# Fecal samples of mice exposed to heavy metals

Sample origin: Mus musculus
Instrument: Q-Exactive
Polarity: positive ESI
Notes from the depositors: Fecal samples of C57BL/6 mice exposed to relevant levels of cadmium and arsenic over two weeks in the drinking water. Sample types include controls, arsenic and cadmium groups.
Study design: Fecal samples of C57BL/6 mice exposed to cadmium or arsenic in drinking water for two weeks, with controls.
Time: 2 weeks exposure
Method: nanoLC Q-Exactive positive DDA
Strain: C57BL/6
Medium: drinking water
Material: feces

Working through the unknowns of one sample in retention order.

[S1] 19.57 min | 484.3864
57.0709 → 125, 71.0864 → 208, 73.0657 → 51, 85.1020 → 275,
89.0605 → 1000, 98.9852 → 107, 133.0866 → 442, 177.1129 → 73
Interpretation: Tentatively CCCCCCCCCCOCCOCCOCCOCCOCCOCCOCCO or a related isomer (C24H50O8, [M+NH4]+). Likely class: Organooxygen compounds. (p = 0.66).
Candidates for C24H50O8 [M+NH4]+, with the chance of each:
  CCCCCCCCCCOCCOCCOCCOCCOCCOCCOCCO (66%)
  other (34%)
Peaks:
  57.0709: C4H9+
  71.0864: C5H11+
  73.0657: C4H9O+
  85.1020: C6H13+
  89.0605: C4H9O2+
  133.0866: C6H13O3+
  177.1129: C8H17O4+

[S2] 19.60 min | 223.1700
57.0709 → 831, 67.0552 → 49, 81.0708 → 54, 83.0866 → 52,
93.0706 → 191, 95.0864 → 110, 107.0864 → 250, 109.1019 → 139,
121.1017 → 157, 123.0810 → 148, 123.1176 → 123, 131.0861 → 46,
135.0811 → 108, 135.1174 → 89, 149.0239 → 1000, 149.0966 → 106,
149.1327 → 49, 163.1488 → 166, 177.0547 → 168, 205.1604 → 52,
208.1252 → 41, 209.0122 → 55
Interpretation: Composition C14H23O2+; not identified further. (p = 0.97).
Peaks:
  57.0709: C4H9+
  67.0552: C5H7+
  81.0708: C6H9+
  83.0866: C6H11+
  93.0706: C7H9+
  95.0864: C7H11+
  107.0864: C8H11+
  109.1019: C8H13+
  121.1017: C9H13+
  123.0810: C8H11O+
  123.1176: C9H15+
  135.0811: C9H11O+
  135.1174: C10H15+
  149.0966: C10H13O+
  149.1327: C11H17+
  163.1488: C12H19+
  205.1604: C14H21O+

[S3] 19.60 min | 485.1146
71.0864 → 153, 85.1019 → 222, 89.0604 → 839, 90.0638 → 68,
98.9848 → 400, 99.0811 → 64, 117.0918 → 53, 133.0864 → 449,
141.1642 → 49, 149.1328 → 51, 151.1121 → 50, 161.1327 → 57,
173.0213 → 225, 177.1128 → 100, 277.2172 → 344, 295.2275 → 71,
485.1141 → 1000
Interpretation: Tentative composition C23H21F3N2NaO3S+. This ion alone may not settle the call. (p = 0.79).
Peaks:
  71.0864: C5H11+
  85.1019: C6H13+
  99.0811: C6H11O+
  117.0918: C6H13O2+
  149.1328: C11H17+
  151.1121: C10H15O+
  161.1327: C12H17+
  485.1141: C23H21F3N2NaO3S+ precursor

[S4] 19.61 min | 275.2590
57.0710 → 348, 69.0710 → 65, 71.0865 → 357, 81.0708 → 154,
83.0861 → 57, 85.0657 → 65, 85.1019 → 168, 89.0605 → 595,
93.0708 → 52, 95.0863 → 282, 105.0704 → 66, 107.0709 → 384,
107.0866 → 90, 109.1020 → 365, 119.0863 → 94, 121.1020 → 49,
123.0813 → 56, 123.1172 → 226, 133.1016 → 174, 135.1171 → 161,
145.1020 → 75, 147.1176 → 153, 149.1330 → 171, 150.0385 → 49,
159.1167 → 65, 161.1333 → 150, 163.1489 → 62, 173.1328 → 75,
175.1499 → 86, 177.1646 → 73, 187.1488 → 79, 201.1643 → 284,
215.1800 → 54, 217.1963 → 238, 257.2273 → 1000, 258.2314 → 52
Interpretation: Ion C16H35O3+, likely [M+H]+ of C16H34O3; structure open. (p = 0.73).
Candidates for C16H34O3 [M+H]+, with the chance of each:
  2-(2-dodecoxyethoxy)ethanol, CCCCCCCCCCCCOCCOCCO (36%)
  other (64%)
Peaks:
  57.0710: C4H9+
  69.0710: C5H9+
  71.0865: C5H11+
  81.0708: C6H9+
  83.0861: C6H11+
  85.0657: C5H9O+
  85.1019: C6H13+
  93.0708: C7H9+
  95.0863: C7H11+
  107.0709: C4H11O3+
  107.0866: C8H11+
  109.1020: C8H13+
  121.1020: C9H13+
  123.1172: C9H15+
  135.1171: C10H15+
  149.1330: C11H17+
  177.1646: C13H21+

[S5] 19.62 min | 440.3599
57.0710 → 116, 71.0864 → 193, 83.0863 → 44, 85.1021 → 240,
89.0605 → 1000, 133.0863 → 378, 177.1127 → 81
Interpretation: Tentatively CCCCCCCCCCOCCOCCOCCOCCOCCOCCO or a related isomer (C22H46O7, [M+NH4]+). (p = 0.64).
Candidates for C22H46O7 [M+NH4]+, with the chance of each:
  CCCCCCCCCCOCCOCCOCCOCCOCCOCCO (64%)
  CC(C)CCCCCCCOCCOCCOCCOCCOCCOCCO (6%)
  other (30%)
Peaks:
  57.0710: C4H9+
  71.0864: C5H11+
  83.0863: C6H11+
  85.1021: C6H13+
  89.0605: C4H9O2+
  133.0863: C6H13O3+
  177.1127: C8H17O4+

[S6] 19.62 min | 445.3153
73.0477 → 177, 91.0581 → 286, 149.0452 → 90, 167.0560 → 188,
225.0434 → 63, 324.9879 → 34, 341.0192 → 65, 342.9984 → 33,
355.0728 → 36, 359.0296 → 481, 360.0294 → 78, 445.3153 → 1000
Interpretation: Composition C22H46NaO7+; not identified further. This ion alone may not settle the call.

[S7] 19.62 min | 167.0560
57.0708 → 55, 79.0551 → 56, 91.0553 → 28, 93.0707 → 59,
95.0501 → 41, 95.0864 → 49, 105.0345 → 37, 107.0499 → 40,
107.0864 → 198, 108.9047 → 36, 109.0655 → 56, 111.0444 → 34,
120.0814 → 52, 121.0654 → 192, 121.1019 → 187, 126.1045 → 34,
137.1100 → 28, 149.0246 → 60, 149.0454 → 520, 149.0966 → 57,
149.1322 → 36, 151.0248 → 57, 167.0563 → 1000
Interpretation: Tentative composition C5H11O6+.

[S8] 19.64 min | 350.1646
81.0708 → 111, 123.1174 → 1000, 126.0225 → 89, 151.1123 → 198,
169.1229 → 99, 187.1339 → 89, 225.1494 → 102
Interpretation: Ranked ion formulas (unconfirmed): C15H28NO6S+, score 0.73. Top candidate: [M+H]+ of C15H27NO6S. Under C15H28NO6S+: fragment formulas: 225.1494 C13H21O3+, 187.1339 C10H19O3+, 169.1229 C10H17O2+, 151.1123 C10H15O+, 126.0225 C2H8NO3S+, 123.1174 C9H15+, 81.0708 C6H9+.

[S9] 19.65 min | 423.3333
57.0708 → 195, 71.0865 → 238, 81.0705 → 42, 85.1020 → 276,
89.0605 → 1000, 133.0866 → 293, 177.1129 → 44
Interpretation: Tentatively CCCCCCCCCCOCCOCCOCCOCCOCCOCCO or a related isomer (C22H46O7, [M+H]+). Likely class: Organooxygen compounds. (p = 0.59).
Candidates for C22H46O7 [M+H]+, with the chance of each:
  CCCCCCCCCCOCCOCCOCCOCCOCCOCCO (59%)
  other (41%)
Peaks:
  57.0708: C4H9+
  71.0865: C5H11+
  81.0705: C6H9+
  85.1020: C6H13+
  89.0605: C4H9O2+
  133.0866: C6H13O3+
  177.1129: C8H17O4+

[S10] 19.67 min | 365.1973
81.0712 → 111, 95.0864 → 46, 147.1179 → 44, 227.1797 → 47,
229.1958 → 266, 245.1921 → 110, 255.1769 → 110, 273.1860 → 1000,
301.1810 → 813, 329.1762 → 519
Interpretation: Ion C20H29O6+, likely [M+H]+ of C20H28O6; structure open. (p = 0.71).
Candidates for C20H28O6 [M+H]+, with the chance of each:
  Gibberellin A100, C=C1C(O)C23CC1(O)CCC2C1(C)CCCC(C)(C(=O)O)C1C3C(=O)O (7%)
  C=C1CCC2C(C)(C(=O)O)CCCC2(C)C1CCC(=CC(=O)O)C(=O)O (3%)
  other (90%)
Peaks:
  81.0712: C6H9+
  95.0864: C7H11+
  147.1179: C11H15+
  227.1797: C17H23+
  229.1958: C17H25+
  245.1921: C17H25O+
  255.1769: C18H23O+
  273.1860: C18H25O2+
  301.1810: C19H25O3+
  329.1762: C20H25O4+

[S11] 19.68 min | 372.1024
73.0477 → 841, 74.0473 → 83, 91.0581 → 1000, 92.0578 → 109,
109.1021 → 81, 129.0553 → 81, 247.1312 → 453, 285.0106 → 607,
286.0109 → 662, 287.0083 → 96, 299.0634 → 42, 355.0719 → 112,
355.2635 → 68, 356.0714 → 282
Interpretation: Reads as metal adduct ion. (p = 0.93)

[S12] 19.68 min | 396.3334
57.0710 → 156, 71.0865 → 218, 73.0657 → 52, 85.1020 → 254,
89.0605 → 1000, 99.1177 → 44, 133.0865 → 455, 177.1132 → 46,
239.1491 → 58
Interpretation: Tentatively 2-[2-[2-[2-(2-decoxyethoxy)ethoxy]ethoxy]ethoxy]ethanol, CCCCCCCCCCOCCOCCOCCOCCOCCO or a related isomer (C20H42O6, [M+NH4]+). Likely class: Organooxygen compounds. (p = 0.52).
Candidates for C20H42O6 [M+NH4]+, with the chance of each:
  2-[2-[2-[2-(2-decoxyethoxy)ethoxy]ethoxy]ethoxy]ethanol, CCCCCCCCCCOCCOCCOCCOCCOCCO (52%)
  CCCCC(C)CCCCOCCOCCOCCOCCOCCO (6%)
  CCCCCCC(C)CCOCCOCCOCCOCCOCCO (5%)
  CC(C)CCCCCCCOCCOCCOCCOCCOCCO (4%)
  CCCCCC(C)CCCOCCOCCOCCOCCOCCO (4%)
  other (29%)
Peaks:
  57.0710: C4H9+
  71.0865: C5H11+
  73.0657: C4H9O+
  85.1020: C6H13+
  89.0605: C4H9O2+
  99.1177: C7H15+
  133.0865: C6H13O3+
  177.1132: C8H17O4+

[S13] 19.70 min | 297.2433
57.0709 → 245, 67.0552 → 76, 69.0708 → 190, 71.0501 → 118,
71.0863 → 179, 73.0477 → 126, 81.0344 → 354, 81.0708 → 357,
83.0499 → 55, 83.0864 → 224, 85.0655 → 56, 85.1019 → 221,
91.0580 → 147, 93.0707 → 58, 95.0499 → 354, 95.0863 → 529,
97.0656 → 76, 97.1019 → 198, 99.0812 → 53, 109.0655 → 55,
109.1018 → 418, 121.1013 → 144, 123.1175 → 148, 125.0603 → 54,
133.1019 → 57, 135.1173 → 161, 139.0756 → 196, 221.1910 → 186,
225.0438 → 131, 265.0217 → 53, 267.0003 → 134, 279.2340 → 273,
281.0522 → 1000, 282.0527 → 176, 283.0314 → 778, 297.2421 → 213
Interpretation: Composition C18H33O3+; not identified further. (p = 1.00).
Peaks:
  57.0709: C4H9+
  67.0552: C5H7+
  69.0708: C5H9+
  71.0501: C4H7O+
  71.0863: C5H11+
  81.0344: C5H5O+
  81.0708: C6H9+
  83.0499: C5H7O+
  83.0864: C6H11+
  85.0655: C5H9O+
  85.1019: C6H13+
  93.0707: C7H9+
  95.0499: C6H7O+
  95.0863: C7H11+
  97.0656: C6H9O+
  97.1019: C7H13+
  99.0812: C6H11O+
  109.0655: C7H9O+
  109.1018: C8H13+
  121.1013: C9H13+
  123.1175: C9H15+
  125.0603: C7H9O2+
  133.1019: C10H13+
  135.1173: C10H15+
  139.0756: C8H11O2+
  221.1910: C15H25O+
  279.2340: C18H31O2+
  297.2421: C18H33O3+ precursor

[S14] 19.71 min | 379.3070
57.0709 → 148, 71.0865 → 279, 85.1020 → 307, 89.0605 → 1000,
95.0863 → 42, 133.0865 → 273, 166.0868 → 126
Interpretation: Tentatively 2-[2-[2-[2-(2-decoxyethoxy)ethoxy]ethoxy]ethoxy]ethanol, CCCCCCCCCCOCCOCCOCCOCCOCCO or a related isomer (C20H42O6, [M+H]+). Likely class: Organooxygen compounds. (p = 0.61).
Candidates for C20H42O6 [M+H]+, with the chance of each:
  2-[2-[2-[2-(2-decoxyethoxy)ethoxy]ethoxy]ethoxy]ethanol, CCCCCCCCCCOCCOCCOCCOCCOCCO (61%)
  CCCCCCC(C)CCOCCOCCOCCOCCOCCO (3%)
  other (36%)
Peaks:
  57.0709: C4H9+
  71.0865: C5H11+
  85.1020: C6H13+
  89.0605: C4H9O2+
  95.0863: C7H11+
  133.0865: C6H13O3+

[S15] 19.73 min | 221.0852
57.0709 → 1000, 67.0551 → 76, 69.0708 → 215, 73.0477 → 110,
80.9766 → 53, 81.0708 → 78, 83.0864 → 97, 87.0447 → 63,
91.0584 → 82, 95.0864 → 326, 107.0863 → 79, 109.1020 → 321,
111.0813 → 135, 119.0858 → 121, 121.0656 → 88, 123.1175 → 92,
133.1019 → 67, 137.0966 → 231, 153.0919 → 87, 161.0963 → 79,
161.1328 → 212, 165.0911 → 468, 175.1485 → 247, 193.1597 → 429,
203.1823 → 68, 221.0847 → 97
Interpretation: Low-mass fragments fit 133.1019 C10H13+, 123.1175 C9H15+, 119.0858 C9H11+, 111.0813 C7H11O+, 109.1020 C8H13+, 107.0863 C8H11+, 95.0864 C7H11+, 87.0447 C4H7O2+, 83.0864 C6H11+, 81.0708 C6H9+, 69.0708 C5H9+, 67.0551 C5H7+, 57.0709 C4H9+.

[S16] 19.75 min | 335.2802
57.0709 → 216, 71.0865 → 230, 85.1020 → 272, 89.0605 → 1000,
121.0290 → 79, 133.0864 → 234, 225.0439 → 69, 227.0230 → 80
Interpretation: Tentatively 2-[2-[2-(2-decoxyethoxy)ethoxy]ethoxy]ethanol, CCCCCCCCCCOCCOCCOCCOCCO or a related isomer (C18H38O5, [M+H]+). Likely class: Organooxygen compounds. (p = 0.68).
Candidates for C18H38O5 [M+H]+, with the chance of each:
  2-[2-[2-(2-decoxyethoxy)ethoxy]ethoxy]ethanol, CCCCCCCCCCOCCOCCOCCOCCO (68%)
  other (32%)
Peaks:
  57.0709: C4H9+
  71.0865: C5H11+
  85.1020: C6H13+
